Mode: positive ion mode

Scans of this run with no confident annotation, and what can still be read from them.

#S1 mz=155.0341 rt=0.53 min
[81.0285,6]
[83.0487,14] [C5H7O+ (loss of C2O3)]
[91.0480,6]
[95.0495,11]
[98.9704,5]
[111.0082,5] [C5H3O3+ (loss of C2H4O)]
[113.0183,6]
[113.9612,7]
[126.0880,7]
[136.0371,11]
[137.0232,100] [C7H5O3+ (loss of H2O)]
[138.0269,11]
[138.0556,11]
[155.0352,25]
ID: Likely formula C7H6O4 ([M+H]+, ion C7H7O4+). A better scan would help confirm this. Estimated probability 0.77.

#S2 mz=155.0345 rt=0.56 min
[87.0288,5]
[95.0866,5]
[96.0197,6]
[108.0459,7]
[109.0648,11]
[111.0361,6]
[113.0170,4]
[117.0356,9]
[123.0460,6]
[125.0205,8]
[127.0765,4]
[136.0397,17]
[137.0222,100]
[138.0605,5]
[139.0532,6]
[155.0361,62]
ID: Formula candidates: C7H7O4+ (score 0.67, explains 27%). The first would be C7H6O4 as [M+H]+.

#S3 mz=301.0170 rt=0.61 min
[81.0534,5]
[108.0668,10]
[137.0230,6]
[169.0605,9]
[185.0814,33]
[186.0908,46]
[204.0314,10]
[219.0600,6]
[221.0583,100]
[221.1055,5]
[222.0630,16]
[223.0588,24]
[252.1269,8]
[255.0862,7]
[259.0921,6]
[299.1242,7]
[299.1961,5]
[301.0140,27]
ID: Neutral losses: SO3 to 221.0583.

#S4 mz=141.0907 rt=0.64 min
[81.0684,7]
[83.0483,7] [C5H7O+ (loss of C3H6O)]
[85.0630,4]
[95.0493,4] [C6H7O+ (loss of C2H6O)]
[96.9783,4]
[97.0643,100] [C6H9O+ (loss of C2H4O)]
[98.9832,5]
[113.0596,6] [C6H9O2+ (loss of C2H4)]
[113.9648,4]
[115.9397,5]
[116.0031,6]
[118.0447,7]
[122.0228,6]
[124.0348,10]
[124.0774,5]
[131.0406,6]
[135.9687,4]
[141.0882,39]
ID: Composition C8H13O2+; not identified further. A better scan would help confirm this. Estimated probability 0.98.

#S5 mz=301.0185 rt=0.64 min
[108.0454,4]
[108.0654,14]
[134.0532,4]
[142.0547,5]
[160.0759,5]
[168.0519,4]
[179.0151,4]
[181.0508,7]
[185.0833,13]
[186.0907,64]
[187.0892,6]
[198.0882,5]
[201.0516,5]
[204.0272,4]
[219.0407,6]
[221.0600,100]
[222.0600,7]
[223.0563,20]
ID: Neutral losses: SO3 to 221.0600.

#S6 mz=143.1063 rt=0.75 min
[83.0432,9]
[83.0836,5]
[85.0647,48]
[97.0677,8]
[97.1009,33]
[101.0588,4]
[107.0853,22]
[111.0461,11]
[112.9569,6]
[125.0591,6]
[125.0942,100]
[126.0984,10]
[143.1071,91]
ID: Composition C8H15O2+; not identified further. A better scan would help confirm this.

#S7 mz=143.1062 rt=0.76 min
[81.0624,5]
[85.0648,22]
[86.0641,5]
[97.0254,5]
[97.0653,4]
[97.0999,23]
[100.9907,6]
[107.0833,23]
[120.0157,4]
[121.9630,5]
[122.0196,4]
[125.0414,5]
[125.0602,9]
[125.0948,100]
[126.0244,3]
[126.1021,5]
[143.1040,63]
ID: Neutral losses: H2O to 125.0948, CH2O2 to 97.0999. Low-mass fragments fit 85.0648 C5H9O+. Formula candidates: C8H15O2+ (score 0.41, explains 9%).

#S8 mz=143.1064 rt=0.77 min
[79.0538,3]
[83.0462,4]
[83.0853,3] [C6H11+ (loss of C2H4O2)]
[85.0636,23] [C5H9O+ (loss of C3H6O)]
[97.1005,7] [C7H13+ (loss of CH2O2)]
[101.0433,2]
[105.0384,3]
[107.0834,21]
[113.0980,2]
[113.9634,2]
[118.0447,3]
[125.0209,2]
[125.0963,66] [C8H13O+ (loss of H2O)]
[126.0994,6]
[131.0453,4]
[131.9498,2]
[136.9500,2]
[143.1063,100] [C8H15O2+ (precursor)]
ID: Likely formula C8H14O2 ([M+H]+, ion C8H15O2+). A better scan would help confirm this. Estimated probability 0.91.
Candidates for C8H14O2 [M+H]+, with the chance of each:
- 0.07 CCCC1CCCC(=O)O1
- 0.03 gamma-Octanolactone, CCCCC1CCC(=O)O1
- 0.03 4-hydroxy-6-methylhept-3-en-2-one, CC(=O)C=C(O)CC(C)C
- 0.87 other

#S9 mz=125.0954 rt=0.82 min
[81.0696,4] [C6H9+ (loss of C2H4O)]
[83.0496,17] [C5H7O+ (loss of C3H6)]
[84.9594,3]
[93.0177,3]
[95.0513,4]
[96.0494,4]
[97.0976,3]
[105.0683,4]
[106.0448,4]
[107.0855,32] [C8H11+ (loss of H2O)]
[108.0868,4]
[113.0593,3]
[125.0948,100] [C8H13O+ (precursor)]
ID: Likely formula C8H12O ([M+H]+, ion C8H13O+). A better scan would help confirm this. Estimated probability 0.78.
Candidates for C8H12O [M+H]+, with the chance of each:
- 0.10 3,6-dimethylcyclohex-3-en-1-one, CC1=CCC(C)C(=O)C1
- 0.03 4,6-dimethylcyclohex-3-en-1-one, CC1=CCC(=O)C(C)C1
- 0.87 other

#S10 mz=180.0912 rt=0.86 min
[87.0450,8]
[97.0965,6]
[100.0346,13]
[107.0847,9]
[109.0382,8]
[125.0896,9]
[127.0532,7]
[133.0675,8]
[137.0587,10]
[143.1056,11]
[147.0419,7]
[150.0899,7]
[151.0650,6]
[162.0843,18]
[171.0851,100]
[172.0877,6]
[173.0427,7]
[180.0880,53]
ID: Low-mass fragments fit 127.0532 C10H7+.

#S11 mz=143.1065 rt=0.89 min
[81.0676,2]
[83.0479,3] [C5H7O+ (loss of C3H8O)]
[83.0839,5]
[85.0637,26] [C5H9O+ (loss of C3H6O)]
[97.0993,14]
[98.0679,1]
[98.1072,1]
[101.0516,1]
[107.0855,23] [C8H11+ (loss of 2 H2O)]
[108.0856,2]
[113.9606,1]
[125.0225,1]
[125.0956,67] [C8H13O+ (loss of H2O)]
[126.0993,3]
[127.1583,1]
[131.0365,1]
[141.0654,1]
[143.1060,100] [C8H15O2+ (precursor)]
ID: Likely formula C8H14O2 ([M+H]+, ion C8H15O2+). A better scan would help confirm this. Estimated probability 0.92.
Candidates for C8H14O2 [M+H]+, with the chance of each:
- 0.09 gamma-Octanolactone, CCCCC1CCC(=O)O1
- 0.04 3,6-Octanedione, CCC(=O)CCC(=O)CC
- 0.03 6-methylheptane-2,5-dione, CC(=O)CCC(=O)C(C)C
- 0.03 3-methylheptane-2,6-dione, CC(=O)CCC(C)C(C)=O
- 0.03 2,5-Octanedione, CCCC(=O)CCC(C)=O
- 0.78 other

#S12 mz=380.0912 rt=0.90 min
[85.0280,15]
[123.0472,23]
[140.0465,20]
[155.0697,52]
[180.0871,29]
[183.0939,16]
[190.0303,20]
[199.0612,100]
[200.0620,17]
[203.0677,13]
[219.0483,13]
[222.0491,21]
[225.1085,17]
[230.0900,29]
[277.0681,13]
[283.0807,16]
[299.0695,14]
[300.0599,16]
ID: Low-mass fragments fit 155.0697 C8H11O3+, 85.0280 C4H5O2+.

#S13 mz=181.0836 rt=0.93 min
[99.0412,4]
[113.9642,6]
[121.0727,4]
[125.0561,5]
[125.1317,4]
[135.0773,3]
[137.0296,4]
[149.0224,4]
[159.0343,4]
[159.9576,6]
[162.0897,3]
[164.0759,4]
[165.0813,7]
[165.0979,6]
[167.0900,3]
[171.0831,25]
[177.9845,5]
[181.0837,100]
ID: Tentative composition C8H14NaO3+. A better scan would help confirm this.

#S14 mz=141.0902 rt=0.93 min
[81.0703,5] [C6H9+ (loss of C2H4O2)]
[87.0244,8]
[95.0596,6]
[97.0638,100] [C6H9O+ (loss of C2H4O)]
[98.0670,11]
[99.0795,6] [C6H11O+ (loss of C2H2O)]
[100.0360,9]
[105.0685,7] [C8H9+ (loss of 2 H2O)]
[109.0403,5]
[111.0845,7]
[112.0462,6]
[113.0895,7]
[118.0473,29]
[123.0788,10]
[125.0193,9]
[125.0981,21]
[127.0529,19]
[141.0911,71] [C8H13O2+ (precursor)]
ID: Likely formula C8H12O2 ([M+H]+, ion C8H13O2+). Estimated probability 0.73.

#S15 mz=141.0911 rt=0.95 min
[81.0716,12]
[83.0829,8]
[85.0263,15]
[85.0643,7] [C5H9O+ (loss of C3H4O)]
[89.0262,10]
[91.0308,7]
[95.0480,11] [C6H7O+ (loss of C2H6O)]
[95.0827,8]
[97.0218,9]
[97.0638,100] [C6H9O+ (loss of C2H4O)]
[100.0328,8]
[113.0964,14] [C7H13O+ (loss of CO)]
[118.0464,7]
[123.0590,8]
[123.0796,16] [C8H11O+ (loss of H2O)]
[125.0179,12]
[127.0508,18]
[141.0910,73] [C8H13O2+ (precursor)]
ID: Composition C8H13O2+; not identified further. A better scan would help confirm this. Estimated probability 0.97.
